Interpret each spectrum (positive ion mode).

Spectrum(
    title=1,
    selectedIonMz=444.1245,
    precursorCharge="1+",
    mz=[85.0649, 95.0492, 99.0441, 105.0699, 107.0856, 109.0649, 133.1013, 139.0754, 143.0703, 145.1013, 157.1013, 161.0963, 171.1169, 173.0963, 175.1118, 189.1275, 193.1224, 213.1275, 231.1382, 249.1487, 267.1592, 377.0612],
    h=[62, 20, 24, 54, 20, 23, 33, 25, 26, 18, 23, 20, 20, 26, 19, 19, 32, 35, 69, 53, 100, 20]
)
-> Small ions: 171.1169 C13H15+, 157.1013 C12H13+, 145.1013 C11H13+, 143.0703 C7H11O3+, 139.0754 C8H11O2+, 109.0649 C7H9O+, 107.0856 C8H11+, 105.0699 C8H9+, 99.0441 C5H7O2+, 95.0492 C6H7O+, 85.0649 C5H9O+. RT = 498 s

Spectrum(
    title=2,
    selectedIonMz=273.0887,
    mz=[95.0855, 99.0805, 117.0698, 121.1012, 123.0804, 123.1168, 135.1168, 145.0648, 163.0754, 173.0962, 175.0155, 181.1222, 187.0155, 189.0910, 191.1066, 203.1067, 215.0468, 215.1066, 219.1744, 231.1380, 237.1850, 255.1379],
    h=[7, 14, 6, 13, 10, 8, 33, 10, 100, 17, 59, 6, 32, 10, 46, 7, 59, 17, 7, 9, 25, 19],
    ion=["C7H11+", "C6H11O+", "C9H9+", "", "", "C9H15+", "C10H15+", "C10H9O+", "C10H11O2+", "C12H13O+ (loss of H5O4P)", "C6H8O4P+ (loss of C6H10O)", "C11H17O2+ (loss of CHO3P)", "C7H8O4P+ (loss of C5H10O)", "C12H13O2+ (loss of H5O3P)", "C12H15O2+ (loss of H3O3P)", "", "C9H12O4P+ (loss of C3H6O)", "", "", "", "", ""]
)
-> Tentative composition C12H18O5P+. A better scan would help confirm this. Confidence 0.76. RT = 462 s

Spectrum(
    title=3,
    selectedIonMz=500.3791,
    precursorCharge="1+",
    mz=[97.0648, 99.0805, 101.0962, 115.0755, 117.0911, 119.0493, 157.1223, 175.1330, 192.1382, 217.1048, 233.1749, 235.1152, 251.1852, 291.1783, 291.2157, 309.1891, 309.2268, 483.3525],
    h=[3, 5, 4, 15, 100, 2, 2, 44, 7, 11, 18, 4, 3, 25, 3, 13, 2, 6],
    ion=["", "C6H11O+", "", "C6H11O2+", "C6H13O2+", "", "", "C9H19O3+", "C12H18NO+", "", "C12H25O4+", "", "", "", "", "", "", "C24H51O9+ (loss of NH3)"]
)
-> Likely PPG (8), CC(O)COC(C)COC(C)COC(C)COC(C)COC(C)COC(C)COC(C)CO (C24H50O9, [M+NH4]+). Confidence 0.75. RT = 476 s.
Ranked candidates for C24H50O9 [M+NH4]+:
  PPG (8), CC(O)COC(C)COC(C)COC(C)COC(C)COC(C)COC(C)COC(C)CO: 0.75
  OCCCOCCCOCCCOCCCOCCCOCCCOCCCOCCCO: 0.05
  CC(O)COC(C)COC(C)COC(C)COCC(C)OCC(C)OCC(C)OCC(C)O: 0.04
  something else: 0.16

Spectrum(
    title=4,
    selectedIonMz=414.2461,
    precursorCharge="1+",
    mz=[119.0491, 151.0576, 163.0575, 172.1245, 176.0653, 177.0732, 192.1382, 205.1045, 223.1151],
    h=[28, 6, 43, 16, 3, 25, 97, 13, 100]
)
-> Ranked ion formulas (unconfirmed): C25H36NO2S+, score 0.90. Top candidate: [M+H]+ of C25H35NO2S. Under C25H36NO2S+: fragments: 223.1151 C13H19OS+, 205.1045 C13H17S+, 192.1382 C12H18NO+, 177.0732 C11H13S+, 163.0575 C10H11S+, 151.0576 C9H11S+, 119.0491 C8H7O+. RT = 477 s

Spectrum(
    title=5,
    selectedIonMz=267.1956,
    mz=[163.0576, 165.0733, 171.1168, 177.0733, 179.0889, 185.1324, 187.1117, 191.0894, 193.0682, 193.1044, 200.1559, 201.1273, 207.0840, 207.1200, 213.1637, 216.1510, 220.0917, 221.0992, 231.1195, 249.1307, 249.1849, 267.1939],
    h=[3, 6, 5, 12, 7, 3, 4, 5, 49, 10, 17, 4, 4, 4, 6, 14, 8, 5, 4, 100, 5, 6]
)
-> C16H27O3+; most likely C16H26O3 as [M+H]+. No structure assigned. Some main peaks are unassigned, so the spectrum may be mixed. RT = 453 s

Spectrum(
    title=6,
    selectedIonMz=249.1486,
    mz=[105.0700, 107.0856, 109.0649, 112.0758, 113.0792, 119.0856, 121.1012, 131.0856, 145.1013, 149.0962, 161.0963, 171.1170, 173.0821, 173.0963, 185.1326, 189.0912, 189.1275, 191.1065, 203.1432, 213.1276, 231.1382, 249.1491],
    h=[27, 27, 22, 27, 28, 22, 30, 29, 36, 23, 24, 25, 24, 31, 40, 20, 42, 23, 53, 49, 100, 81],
    ion=["C8H9+", "C8H11+", "C7H9O+", "", "", "C9H11+", "", "C10H11+", "C11H13+", "C10H13O+", "C11H13O+ (loss of C4H8O2)", "C13H15+ (loss of C2H6O3)", "", "C12H13O+ (loss of C3H8O2)", "C14H17+ (loss of CH2O2 + H2O)", "C12H13O2+ (loss of C3H8O)", "C13H17O+ (loss of C2H4O2)", "C12H15O2+ (loss of C3H6O)", "C14H19O+ (loss of CH2O2)", "C15H17O+ (loss of 2 H2O)", "C15H19O2+ (loss of H2O)", "C15H21O3+ (precursor)"]
)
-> C15H21O3+; most likely C15H20O3 as [M+H]+. No structure assigned. Likely class: Prenol lipids. Confidence 0.81. RT = 457 s

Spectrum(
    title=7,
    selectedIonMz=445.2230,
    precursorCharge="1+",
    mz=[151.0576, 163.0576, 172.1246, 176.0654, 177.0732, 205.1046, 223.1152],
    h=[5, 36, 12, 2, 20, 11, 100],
    ion=["C9H11S+", "C10H11S+", "C13H16+•", "", "C11H13S+", "C13H17S+", "C13H19OS+"]
)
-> Tentative composition C26H37O2S2+. Confidence 0.51. RT = 484 s

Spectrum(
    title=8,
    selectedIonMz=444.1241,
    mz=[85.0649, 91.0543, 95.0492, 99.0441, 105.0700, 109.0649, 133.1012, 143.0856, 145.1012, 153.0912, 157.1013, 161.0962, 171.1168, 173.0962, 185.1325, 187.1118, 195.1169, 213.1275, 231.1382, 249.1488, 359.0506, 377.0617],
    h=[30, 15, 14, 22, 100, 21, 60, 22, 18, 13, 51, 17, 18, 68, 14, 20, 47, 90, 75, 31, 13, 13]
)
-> Small ions: 171.1168 C13H15+, 157.1013 C12H13+, 153.0912 C9H13O2+, 145.1012 C11H13+, 143.0856 C11H11+, 109.0649 C7H9O+, 105.0700 C8H9+, 99.0441 C5H7O2+, 95.0492 C6H7O+, 91.0543 C7H7+, 85.0649 C5H9O+. Ranked ion formulas (unconfirmed): C26H19FNO5+, score 0.10. RT = 486 s

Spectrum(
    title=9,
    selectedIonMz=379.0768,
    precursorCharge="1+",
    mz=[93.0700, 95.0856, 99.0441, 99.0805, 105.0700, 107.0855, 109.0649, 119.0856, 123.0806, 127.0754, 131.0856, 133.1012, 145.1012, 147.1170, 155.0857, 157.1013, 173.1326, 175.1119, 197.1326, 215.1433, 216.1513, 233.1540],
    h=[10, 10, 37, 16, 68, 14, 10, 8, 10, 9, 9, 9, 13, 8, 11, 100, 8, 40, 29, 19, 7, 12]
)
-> Small ions: 173.1326 C13H17+, 157.1013 C12H13+, 155.0857 C12H11+, 147.1170 C11H15+, 145.1012 C11H13+, 131.0856 C10H11+, 127.0754 C7H11O2+, 119.0856 C9H11+, 109.0649 C7H9O+, 107.0855 C8H11+, 105.0700 C8H9+, 99.0805 C6H11O+, 99.0441 C5H7O2+, 95.0856 C7H11+, 93.0700 C7H9+. Ranked ion formulas (unconfirmed): C19H20ClO4S+, score 0.12; C16H15N2O9+, score 0.11. RT = 499 s

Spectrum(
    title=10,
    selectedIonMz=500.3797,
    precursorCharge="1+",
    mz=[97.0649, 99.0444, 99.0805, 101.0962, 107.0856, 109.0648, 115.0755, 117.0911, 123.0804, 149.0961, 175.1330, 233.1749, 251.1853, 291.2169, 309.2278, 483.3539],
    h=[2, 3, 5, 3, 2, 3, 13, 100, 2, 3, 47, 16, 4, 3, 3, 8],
    ion=["", "", "C6H11O+", "", "", "", "C6H11O2+", "C6H13O2+", "", "", "C9H19O3+", "C12H25O4+", "", "", "", "C24H51O9+ (loss of NH3)"]
)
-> Likely PPG (8), CC(O)COC(C)COC(C)COC(C)COC(C)COC(C)COC(C)COC(C)CO (C24H50O9, [M+NH4]+). Confidence 0.76. RT = 470 s.
Ranked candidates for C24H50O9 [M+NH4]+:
  PPG (8), CC(O)COC(C)COC(C)COC(C)COC(C)COC(C)COC(C)COC(C)CO: 0.76
  OCCCOCCCOCCCOCCCOCCCOCCCOCCCOCCCO: 0.05
  CC(O)COC(C)COC(C)COC(C)COCC(C)OCC(C)OCC(C)OCC(C)O: 0.04
  something else: 0.15

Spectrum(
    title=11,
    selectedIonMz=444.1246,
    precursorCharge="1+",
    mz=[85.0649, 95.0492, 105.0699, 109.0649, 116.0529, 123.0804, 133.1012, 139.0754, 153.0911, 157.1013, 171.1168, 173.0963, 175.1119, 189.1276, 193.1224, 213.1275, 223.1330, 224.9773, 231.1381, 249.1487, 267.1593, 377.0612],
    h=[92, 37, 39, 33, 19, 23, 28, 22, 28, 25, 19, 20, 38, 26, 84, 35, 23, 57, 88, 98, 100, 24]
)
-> Small ions: 171.1168 C13H15+, 157.1013 C12H13+, 153.0911 C9H13O2+, 139.0754 C8H11O2+, 109.0649 C7H9O+, 105.0699 C8H9+, 95.0492 C6H7O+, 85.0649 C5H9O+. RT = 470 s

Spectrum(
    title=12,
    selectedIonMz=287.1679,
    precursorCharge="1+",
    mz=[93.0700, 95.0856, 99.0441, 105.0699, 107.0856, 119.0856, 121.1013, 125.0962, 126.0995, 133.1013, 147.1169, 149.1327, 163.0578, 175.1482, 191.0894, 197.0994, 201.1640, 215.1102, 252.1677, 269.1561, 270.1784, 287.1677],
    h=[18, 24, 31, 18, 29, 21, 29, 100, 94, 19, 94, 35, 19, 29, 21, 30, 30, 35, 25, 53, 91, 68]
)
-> Small ions: 149.1327 C11H17+, 125.0962 C8H13O+, 107.0856 C8H11+, 99.0441 C5H7O2+, 95.0856 C7H11+, 93.0700 C7H9+. RT = 463 s

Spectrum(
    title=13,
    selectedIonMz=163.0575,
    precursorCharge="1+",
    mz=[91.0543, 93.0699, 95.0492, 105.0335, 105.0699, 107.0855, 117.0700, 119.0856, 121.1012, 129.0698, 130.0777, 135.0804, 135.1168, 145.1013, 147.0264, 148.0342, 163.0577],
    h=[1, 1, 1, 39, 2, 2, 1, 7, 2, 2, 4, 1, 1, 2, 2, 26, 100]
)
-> Composition C10H11S+; not identified further. Possibly formed in the source. RT = 481 s

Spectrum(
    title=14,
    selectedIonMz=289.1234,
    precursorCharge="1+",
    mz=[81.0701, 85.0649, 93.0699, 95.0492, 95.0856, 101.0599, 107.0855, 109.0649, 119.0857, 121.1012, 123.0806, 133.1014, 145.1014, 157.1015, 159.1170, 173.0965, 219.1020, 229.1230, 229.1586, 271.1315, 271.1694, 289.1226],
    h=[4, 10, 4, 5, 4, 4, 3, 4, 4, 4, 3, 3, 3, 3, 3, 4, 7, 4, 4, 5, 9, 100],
    ion=["C6H9+", "C5H9O+", "C7H9+", "C6H7O+", "C7H11+", "C5H9O2+", "C8H11+", "C7H9O+", "C9H11+", "", "", "", "C11H13+", "C12H13+", "C12H15+", "C12H13O+", "", "", "", "", "", "C15H22NaO2S+ (precursor)"]
)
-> C15H22NaO2S+; most likely C15H22O2S as [M+Na]+. No structure assigned. This ion alone may not settle the call. Confidence 0.80. RT = 494 s

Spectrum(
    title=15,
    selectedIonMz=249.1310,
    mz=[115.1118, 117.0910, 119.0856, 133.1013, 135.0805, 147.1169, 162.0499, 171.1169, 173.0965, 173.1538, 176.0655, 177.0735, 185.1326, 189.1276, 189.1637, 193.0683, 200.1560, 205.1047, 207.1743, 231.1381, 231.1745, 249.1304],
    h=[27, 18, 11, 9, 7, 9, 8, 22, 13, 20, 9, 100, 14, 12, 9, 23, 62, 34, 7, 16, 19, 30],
    ion=["C7H15O+", "", "C9H11+", "", "C9H11O+", "C11H15+", "", "C13H15+ (loss of C2H6OS)", "C12H13O+ (loss of C3H8S)", "", "", "C11H13S+ (loss of C4H8O)", "C14H17+ (loss of CH4OS)", "C13H17O+ (loss of C2H4S)", "C14H21+ (loss of COS)", "C11H13OS+ (loss of C4H8)", "C15H20+•", "C13H17S+ (loss of C2H4O)", "", "", "", "C15H21OS+ (precursor)"]
)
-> Tentative composition C15H21OS+. Confidence 0.89. RT = 497 s

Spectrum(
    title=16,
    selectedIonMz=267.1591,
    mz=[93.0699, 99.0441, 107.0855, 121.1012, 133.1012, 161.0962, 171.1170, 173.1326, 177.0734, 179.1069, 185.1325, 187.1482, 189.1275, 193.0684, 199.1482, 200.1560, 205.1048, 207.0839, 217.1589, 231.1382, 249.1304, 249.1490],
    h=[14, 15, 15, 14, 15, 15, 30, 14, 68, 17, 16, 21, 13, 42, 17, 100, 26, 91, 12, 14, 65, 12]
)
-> Composition C15H23O4+; not identified further. RT = 461 s

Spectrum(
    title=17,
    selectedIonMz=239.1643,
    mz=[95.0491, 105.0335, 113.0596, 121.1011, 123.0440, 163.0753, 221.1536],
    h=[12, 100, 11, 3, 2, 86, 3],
    ion=["C6H7O+", "C7H5O+", "C6H9O2+", "", "", "", ""]
)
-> C14H23O3+; most likely C14H22O3 as [M+H]+. No structure assigned. Confidence 0.85. RT = 455 s

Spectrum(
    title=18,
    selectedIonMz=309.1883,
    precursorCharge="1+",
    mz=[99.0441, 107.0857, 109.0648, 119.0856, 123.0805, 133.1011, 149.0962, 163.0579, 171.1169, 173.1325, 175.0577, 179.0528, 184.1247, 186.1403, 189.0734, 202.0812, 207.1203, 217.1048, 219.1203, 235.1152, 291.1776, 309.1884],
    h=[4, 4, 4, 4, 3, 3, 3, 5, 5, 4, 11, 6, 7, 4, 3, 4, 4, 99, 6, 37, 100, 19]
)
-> Mass differences fit H2O to 291.1776. Ranked ion formulas (unconfirmed): C18H29O2S+, score 0.09. RT = 484 s

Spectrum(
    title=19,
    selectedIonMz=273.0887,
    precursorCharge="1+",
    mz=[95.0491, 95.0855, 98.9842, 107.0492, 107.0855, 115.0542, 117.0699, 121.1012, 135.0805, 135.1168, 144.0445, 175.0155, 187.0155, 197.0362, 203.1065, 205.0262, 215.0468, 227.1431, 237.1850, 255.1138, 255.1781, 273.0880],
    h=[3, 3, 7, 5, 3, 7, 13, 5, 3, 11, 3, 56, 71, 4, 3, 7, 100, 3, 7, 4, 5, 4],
    ion=["", "", "H4O4P+", "C7H7O+", "", "C9H7+", "C9H9+", "", "", "C10H15+", "", "C6H8O4P+ (loss of C6H10O)", "C7H8O4P+ (loss of C5H10O)", "", "", "C7H10O5P+ (loss of C5H8)", "C9H12O4P+ (loss of C3H6O)", "", "", "", "", "C12H18O5P+ (precursor)"]
)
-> Tentative composition C12H18O5P+. Confidence 0.78. RT = 449 s

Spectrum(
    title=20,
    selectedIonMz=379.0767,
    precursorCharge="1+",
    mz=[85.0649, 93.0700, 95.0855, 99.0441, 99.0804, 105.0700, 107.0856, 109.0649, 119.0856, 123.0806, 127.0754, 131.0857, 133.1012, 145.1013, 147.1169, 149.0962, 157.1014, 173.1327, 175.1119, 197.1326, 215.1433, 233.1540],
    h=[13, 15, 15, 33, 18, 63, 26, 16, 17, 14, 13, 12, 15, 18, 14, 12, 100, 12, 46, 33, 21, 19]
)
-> Small ions: 173.1327 C13H17+, 157.1014 C12H13+, 149.0962 C10H13O+, 147.1169 C11H15+, 145.1013 C11H13+, 131.0857 C10H11+, 127.0754 C7H11O2+, 119.0856 C9H11+, 109.0649 C7H9O+, 107.0856 C8H11+, 105.0700 C8H9+, 99.0804 C6H11O+, 99.0441 C5H7O2+, 95.0855 C7H11+, 93.0700 C7H9+, 85.0649 C5H9O+. RT = 490 s

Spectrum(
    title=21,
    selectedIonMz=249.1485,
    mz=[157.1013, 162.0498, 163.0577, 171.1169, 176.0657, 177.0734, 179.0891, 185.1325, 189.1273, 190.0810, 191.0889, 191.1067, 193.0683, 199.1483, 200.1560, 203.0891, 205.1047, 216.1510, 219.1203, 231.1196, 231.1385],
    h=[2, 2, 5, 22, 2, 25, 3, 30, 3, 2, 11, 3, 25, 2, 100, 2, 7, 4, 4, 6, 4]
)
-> C15H21O3+; most likely C15H20O3 as [M+H]+. No structure assigned. RT = 475 s

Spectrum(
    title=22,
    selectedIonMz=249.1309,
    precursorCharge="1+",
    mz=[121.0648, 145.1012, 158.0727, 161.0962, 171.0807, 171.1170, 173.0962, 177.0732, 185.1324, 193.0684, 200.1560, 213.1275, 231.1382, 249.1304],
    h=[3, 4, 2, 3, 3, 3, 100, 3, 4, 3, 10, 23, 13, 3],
    ion=["", "", "", "", "", "", "C12H13O+ (loss of C3H8S)", "", "C14H17+ (loss of CH4OS)", "", "", "C15H17O+ (loss of H4S)", "", "C15H21OS+ (precursor)"]
)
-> Tentative composition C15H21OS+. Confidence 0.56. RT = 480 s

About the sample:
Source given for the study: environmental samples
Mass spectrometer: Q Exactive
Study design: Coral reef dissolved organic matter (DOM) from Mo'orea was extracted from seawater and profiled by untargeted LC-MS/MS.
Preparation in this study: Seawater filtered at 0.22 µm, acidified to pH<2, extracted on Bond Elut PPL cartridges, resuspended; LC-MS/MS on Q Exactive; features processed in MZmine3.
Method: Q Exactive LC-MS/MS, PPL extract
Material: seawater DOM (PPL extract)
Setting: coral reef, Mo'orea
Study: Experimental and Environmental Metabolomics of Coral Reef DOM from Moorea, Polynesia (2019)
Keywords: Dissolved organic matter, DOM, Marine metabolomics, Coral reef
